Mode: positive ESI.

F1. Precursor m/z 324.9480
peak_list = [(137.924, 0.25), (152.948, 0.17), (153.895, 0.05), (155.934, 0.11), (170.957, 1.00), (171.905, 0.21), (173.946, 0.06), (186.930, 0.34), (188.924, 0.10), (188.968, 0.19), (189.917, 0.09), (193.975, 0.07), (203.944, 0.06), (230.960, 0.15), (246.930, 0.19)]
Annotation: Reads as inorganic or metal-containing ion. Estimated probability 0.80. tR 413 s.

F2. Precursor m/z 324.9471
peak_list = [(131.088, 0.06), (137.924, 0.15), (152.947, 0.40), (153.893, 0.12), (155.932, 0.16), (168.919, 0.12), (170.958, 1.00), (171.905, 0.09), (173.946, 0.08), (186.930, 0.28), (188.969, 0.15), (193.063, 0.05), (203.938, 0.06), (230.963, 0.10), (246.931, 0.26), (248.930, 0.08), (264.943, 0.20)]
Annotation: Reads as inorganic or metal-containing ion. Estimated probability 0.80. tR 413 s.

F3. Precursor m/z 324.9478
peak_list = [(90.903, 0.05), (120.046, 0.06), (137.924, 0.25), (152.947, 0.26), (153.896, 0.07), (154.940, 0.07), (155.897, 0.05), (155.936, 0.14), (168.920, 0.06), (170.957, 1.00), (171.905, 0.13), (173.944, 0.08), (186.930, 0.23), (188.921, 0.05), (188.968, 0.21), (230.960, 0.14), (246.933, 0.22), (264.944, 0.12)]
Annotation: Reads as inorganic or metal-containing ion. Estimated probability 0.80. tR 414 s.

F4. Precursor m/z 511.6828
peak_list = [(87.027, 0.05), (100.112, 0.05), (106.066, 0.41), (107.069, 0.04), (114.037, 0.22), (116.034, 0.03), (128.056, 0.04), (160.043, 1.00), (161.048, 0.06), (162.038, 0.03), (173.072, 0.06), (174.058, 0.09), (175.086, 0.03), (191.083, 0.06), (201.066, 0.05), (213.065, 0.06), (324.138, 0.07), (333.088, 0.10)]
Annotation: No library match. No confident formula. By mass alone: 106.066 C7H8N+, 100.112 C6H14N+. tR 414 s.

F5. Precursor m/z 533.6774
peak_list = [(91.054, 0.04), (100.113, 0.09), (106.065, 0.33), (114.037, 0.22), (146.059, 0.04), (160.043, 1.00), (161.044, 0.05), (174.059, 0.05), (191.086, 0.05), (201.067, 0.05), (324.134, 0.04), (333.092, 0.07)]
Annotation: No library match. No confident formula. By mass alone: 106.065 C7H8N+, 100.113 C6H14N+. tR 415 s.

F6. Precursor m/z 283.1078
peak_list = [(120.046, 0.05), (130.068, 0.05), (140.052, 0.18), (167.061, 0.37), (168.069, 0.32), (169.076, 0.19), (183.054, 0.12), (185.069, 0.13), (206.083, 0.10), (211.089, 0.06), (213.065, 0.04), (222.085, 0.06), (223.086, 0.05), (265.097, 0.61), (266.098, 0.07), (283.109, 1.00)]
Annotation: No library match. Formula candidates: C8H19N4O5S+ (79% of fragment height). tR 415 s.

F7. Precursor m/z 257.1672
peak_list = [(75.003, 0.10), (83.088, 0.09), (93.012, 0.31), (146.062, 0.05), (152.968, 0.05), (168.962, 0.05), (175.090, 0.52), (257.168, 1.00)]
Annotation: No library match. Formula candidates: C13H25N2OS+ (50% of fragment height). tR 420 s.

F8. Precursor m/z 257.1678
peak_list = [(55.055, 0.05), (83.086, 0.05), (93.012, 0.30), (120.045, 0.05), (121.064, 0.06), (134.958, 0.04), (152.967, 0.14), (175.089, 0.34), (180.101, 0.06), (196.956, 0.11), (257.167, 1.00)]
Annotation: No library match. No confident formula. By mass alone: 83.086 C6H11+, 55.055 C4H7+. tR 421 s.

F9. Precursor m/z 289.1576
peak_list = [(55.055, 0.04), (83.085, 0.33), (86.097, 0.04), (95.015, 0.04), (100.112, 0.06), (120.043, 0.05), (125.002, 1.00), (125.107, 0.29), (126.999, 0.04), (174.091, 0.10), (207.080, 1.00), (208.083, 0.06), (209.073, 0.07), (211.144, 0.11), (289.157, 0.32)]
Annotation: Best ion formula, uncertain: C13H25N2O3S+. Estimated probability 0.67. tR 423 s.
Possible structures for C13H24N2O3S [M+H]+ (probability): (cyclohexylamino)-cyclohexyliminomethanesulfonic acid, O=S(=O)(O)C(=NC1CCCCC1)NC1CCCCC1: 0.46 | none of these: 0.54
Peaks: m/z 55.055 C4H7+ | m/z 83.085 C6H11+ | m/z 86.097 C5H12N+ | m/z 100.112 C6H14N+ (loss of C7H11NO3S) | m/z 125.107 C7H13N2+ (loss of C6H12O3S) | m/z 174.091 C11H12NO+ (loss of C2H13NO2S) | m/z 207.080 C7H15N2O3S+ (loss of C6H10) | m/z 289.157 precursor

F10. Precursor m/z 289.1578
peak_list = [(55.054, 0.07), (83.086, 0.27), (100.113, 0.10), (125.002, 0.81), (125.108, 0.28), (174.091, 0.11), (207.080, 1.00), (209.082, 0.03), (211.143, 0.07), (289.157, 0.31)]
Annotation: Best ion formula, uncertain: C13H25N2O3S+. Estimated probability 0.67. tR 423 s.
Possible structures for C13H24N2O3S [M+H]+ (probability): (cyclohexylamino)-cyclohexyliminomethanesulfonic acid, O=S(=O)(O)C(=NC1CCCCC1)NC1CCCCC1: 0.46 | none of these: 0.54
Peaks: m/z 55.054 C4H7+ | m/z 83.086 C6H11+ | m/z 100.113 C6H14N+ (loss of C7H11NO3S) | m/z 125.108 C7H13N2+ (loss of C6H12O3S) | m/z 174.091 C11H12NO+ (loss of C2H13NO2S) | m/z 207.080 C7H15N2O3S+ (loss of C6H10) | m/z 289.157 precursor

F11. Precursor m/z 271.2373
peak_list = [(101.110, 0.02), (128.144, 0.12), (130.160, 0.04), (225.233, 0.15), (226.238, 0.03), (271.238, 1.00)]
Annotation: Likely formula C15H30N2O2 ([M+H]+, ion C15H31N2O2+). Likely class: Carboxylic acids and derivatives. Estimated probability 0.73. tR 427 s.
Peaks: m/z 128.144 C8H18N+ (loss of C7H13NO2) | m/z 130.160 C8H20N+ (loss of C7H11NO2) | m/z 225.233 C14H29N2+ (loss of CH2O2) | m/z 271.238 precursor

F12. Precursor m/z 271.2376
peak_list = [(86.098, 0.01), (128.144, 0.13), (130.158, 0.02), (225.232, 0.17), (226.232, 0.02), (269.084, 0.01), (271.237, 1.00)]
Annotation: Likely formula C15H30N2O2 ([M+H]+, ion C15H31N2O2+). Estimated probability 0.87. tR 427 s.
Peaks: m/z 86.098 C5H12N+ (loss of C10H19NO2) | m/z 128.144 C8H18N+ (loss of C7H13NO2) | m/z 225.232 C14H29N2+ (loss of CH2O2) | m/z 271.237 precursor

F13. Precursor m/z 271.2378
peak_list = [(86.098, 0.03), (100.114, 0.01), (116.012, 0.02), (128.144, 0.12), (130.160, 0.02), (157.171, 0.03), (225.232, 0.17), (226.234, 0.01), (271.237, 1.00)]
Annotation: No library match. Formula candidates: C15H31N2O2+ (66% of fragment height). The first would be C15H30N2O2 as [M+H]+. If C15H31N2O2+: fragment formulas: 225.232 C14H29N2+, 157.171 C9H21N2+, 130.160 C8H20N+, 128.144 C8H18N+. Losses from the precursor: CH2O2 to 225.232. tR 428 s.

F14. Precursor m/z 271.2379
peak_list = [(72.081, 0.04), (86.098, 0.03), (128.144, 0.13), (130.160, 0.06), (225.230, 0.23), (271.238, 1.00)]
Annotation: Best ion formula, uncertain: C15H31N2O2+. This scan alone may not settle the call. tR 428 s.

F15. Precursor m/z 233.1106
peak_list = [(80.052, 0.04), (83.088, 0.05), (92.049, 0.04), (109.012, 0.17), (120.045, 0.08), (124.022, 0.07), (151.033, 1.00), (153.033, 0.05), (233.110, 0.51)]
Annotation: Likely N-Cyclohexyl-1,3-benzothiazol-2-amine, c1ccc2sc(NC3CCCCC3)nc2c1 (C13H16N2S, [M+H]+). Estimated probability 0.77. tR 429 s.
Possible structures for C13H16N2S [M+H]+ (probability): N-Cyclohexyl-1,3-benzothiazol-2-amine, c1ccc2sc(NC3CCCCC3)nc2c1: 0.77 | none of these: 0.23
Peaks: m/z 109.012 C6H5S+ (loss of C7H12N2) | m/z 124.022 C6H6NS+ (loss of C7H11N) | m/z 151.033 C7H7N2S+ (*Nc1nc2ccccc2s1) | m/z 233.110 precursor

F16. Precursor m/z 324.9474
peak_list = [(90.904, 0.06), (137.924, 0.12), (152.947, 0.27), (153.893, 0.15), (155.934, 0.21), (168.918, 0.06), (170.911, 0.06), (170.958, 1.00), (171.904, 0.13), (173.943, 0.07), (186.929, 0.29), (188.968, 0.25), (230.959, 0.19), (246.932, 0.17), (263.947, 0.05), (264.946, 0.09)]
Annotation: Reads as inorganic or metal-containing ion. Estimated probability 0.80. tR 430 s.

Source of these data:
Acquired on: ESI-qQTOF Impact II
Extract: ethyl acetate crude extract
Medium: A1
Run type: medium control
Method: positive mode UPLC-MS/MS
Dataset: Streptomyces sp. BRA-346 CultureMediaVariation
